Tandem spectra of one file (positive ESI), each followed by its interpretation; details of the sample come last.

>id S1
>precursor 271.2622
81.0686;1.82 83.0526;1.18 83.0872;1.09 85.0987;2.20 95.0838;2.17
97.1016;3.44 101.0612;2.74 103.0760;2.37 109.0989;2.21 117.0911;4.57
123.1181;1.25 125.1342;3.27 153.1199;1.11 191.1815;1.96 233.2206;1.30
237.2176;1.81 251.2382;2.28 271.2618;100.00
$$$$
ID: Ion formula C17H35O2+; adduct and structure open. It comes off at 472 s.

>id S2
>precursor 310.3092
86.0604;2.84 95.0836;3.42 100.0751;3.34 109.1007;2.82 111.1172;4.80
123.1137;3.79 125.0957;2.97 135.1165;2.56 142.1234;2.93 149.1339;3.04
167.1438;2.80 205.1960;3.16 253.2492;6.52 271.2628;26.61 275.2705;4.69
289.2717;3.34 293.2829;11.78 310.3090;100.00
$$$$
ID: Best ion formula, uncertain: C20H40NO+. It comes off at 472 s.

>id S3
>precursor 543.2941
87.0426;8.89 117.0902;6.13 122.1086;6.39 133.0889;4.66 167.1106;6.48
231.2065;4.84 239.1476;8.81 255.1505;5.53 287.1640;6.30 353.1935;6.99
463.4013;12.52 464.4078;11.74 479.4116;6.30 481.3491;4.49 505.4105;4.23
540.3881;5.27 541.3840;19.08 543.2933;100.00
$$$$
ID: Low-mass fragments fit 87.0426 C4H7O2+. It comes off at 478 s.

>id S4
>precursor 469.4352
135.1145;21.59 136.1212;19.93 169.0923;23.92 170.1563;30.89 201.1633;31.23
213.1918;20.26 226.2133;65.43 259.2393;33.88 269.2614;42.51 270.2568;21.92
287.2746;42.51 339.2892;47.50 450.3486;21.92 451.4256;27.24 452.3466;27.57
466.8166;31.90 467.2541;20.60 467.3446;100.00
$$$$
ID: Ion formula C28H57N2O3+; adduct and structure open. A better scan would help confirm this. It comes off at 477 s.

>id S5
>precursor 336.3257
97.0616;4.64 97.0992;6.85 109.1022;5.25(C8H13+) 123.1143;4.75 135.1146;4.75
137.1262;4.64 151.1427;5.97 184.1661;11.05 198.1816;6.02 210.1811;7.24
238.2112;9.95 240.2294;6.85 297.2819;6.36 301.2798;14.82 302.2967;5.42
319.2981;72.36(C22H39O+ (loss of NH3)) 320.3014;9.34 336.3264;100.00(C22H42NO+ precursor)
$$$$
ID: Best ion formula, uncertain: C22H42NO+. (p = 0.82). It comes off at 479 s.

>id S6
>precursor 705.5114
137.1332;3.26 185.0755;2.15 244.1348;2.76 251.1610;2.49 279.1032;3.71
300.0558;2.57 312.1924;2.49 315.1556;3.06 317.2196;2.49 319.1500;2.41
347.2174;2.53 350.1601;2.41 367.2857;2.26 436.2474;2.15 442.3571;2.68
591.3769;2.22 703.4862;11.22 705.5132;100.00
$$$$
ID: Best ion formula, uncertain: C36H74NaO11+. Another ion of the same compound would help confirm this. It comes off at 476 s.

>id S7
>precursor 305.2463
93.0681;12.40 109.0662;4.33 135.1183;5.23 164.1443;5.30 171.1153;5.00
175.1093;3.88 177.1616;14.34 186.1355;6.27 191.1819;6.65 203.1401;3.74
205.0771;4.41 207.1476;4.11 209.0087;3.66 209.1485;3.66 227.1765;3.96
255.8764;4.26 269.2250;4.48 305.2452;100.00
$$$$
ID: Ion formula C20H33O2+; adduct and structure open. A better scan would help confirm this. It comes off at 480 s.

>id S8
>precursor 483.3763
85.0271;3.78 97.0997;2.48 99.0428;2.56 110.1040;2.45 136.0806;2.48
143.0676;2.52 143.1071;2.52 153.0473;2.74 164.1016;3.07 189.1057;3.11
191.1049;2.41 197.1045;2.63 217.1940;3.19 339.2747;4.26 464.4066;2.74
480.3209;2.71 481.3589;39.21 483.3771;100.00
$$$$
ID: Best ion formula, uncertain: C30H52NaO3+. A better scan would help confirm this. It comes off at 470 s.

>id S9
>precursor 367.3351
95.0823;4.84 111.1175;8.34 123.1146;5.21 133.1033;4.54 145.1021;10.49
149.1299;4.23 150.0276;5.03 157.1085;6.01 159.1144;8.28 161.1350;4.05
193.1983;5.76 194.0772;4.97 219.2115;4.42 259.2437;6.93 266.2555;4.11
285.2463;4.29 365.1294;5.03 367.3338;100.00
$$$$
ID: Best ion formula, uncertain: C27H43+. It comes off at 479 s.

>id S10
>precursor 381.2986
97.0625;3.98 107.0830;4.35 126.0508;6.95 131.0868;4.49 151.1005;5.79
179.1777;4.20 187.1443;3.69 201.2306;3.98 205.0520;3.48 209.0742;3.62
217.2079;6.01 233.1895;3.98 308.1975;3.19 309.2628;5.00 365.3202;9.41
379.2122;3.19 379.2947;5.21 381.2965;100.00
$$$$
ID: Ion formula C21H42NaO4+; adduct and structure open. Another ion of the same compound would help confirm this. It comes off at 472 s.

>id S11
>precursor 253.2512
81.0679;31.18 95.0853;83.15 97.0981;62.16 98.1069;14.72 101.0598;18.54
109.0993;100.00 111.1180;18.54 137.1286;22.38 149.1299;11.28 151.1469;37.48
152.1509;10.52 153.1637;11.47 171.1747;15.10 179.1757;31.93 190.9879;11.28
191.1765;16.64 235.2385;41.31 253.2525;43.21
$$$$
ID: Ion formula C17H33O+; adduct and structure open. A better scan would help confirm this. Much of the strong signal is not assigned to this ion. It comes off at 472 s.

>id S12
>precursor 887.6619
101.0932;6.73 115.1106;25.76(C7H15O+) 116.1139;4.33 117.0900;15.80(C6H13O2+) 159.1366;4.88(C9H19O2+)
173.1526;100.00(C10H21O2+) 174.1563;13.78 175.1316;7.78(C9H19O3+) 231.1945;52.15(C13H27O3+) 232.1990;8.79
233.1796;5.61 249.2060;13.28(C13H29O4+) 289.2362;17.14(C16H33O4+) 291.2129;7.35 349.2578;4.33(C18H37O6+)
365.2918;5.01(C19H41O6+) 405.3221;6.00(C22H45O6+) 887.6644;14.10(C46H95O15+ precursor)
$$$$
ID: Best ion formula, uncertain: C46H95O15+. (p = 0.64). It comes off at 474 s.
Possible structures for C46H94O15 [M+H]+ (probability): CCCCOCC(C)OCC(C)OCC(C)OCC(C)OCC(C)OCC(C)OCC(C)OCC(C)OCC(C)OCC(C)OCC(C)OCC(C)OCC(C)OCC(C)O (37%); CCCCOC(C)COC(C)COC(C)COC(C)COC(C)COC(C)COC(C)COC(C)COC(C)COC(C)COC(C)COC(C)COC(C)COC(C)CO (14%); other (49%)

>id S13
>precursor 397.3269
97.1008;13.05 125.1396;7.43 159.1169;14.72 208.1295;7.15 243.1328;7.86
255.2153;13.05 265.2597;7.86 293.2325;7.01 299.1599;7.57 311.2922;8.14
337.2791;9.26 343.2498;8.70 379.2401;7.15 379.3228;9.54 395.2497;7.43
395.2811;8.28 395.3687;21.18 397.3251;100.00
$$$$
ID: Low-mass fragments fit 159.1169 C12H15+, 97.1008 C7H13+. It comes off at 476 s.

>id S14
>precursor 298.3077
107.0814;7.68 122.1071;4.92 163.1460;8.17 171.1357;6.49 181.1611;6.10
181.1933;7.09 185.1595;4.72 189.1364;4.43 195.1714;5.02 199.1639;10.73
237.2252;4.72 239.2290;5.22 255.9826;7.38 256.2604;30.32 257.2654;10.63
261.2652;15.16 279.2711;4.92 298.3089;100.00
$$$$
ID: Best ion formula, uncertain: C19H40NO+. A better scan would help confirm this. It comes off at 480 s.

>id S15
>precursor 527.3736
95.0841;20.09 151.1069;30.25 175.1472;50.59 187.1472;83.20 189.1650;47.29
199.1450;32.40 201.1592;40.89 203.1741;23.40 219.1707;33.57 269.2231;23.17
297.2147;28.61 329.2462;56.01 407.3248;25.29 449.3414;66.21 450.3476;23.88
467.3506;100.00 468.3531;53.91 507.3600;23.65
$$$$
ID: Best ion formula, uncertain: C33H51O5+. Much of the strong signal is not assigned to this ion. It comes off at 478 s.

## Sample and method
Species: Homo sapiens
Mass spectrometer: maXis
Preparation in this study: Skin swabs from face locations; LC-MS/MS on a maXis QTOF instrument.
Treatment: Colgate facial cleanser
Material: facial skin swab
Time: day 14, 88 hours after use
Data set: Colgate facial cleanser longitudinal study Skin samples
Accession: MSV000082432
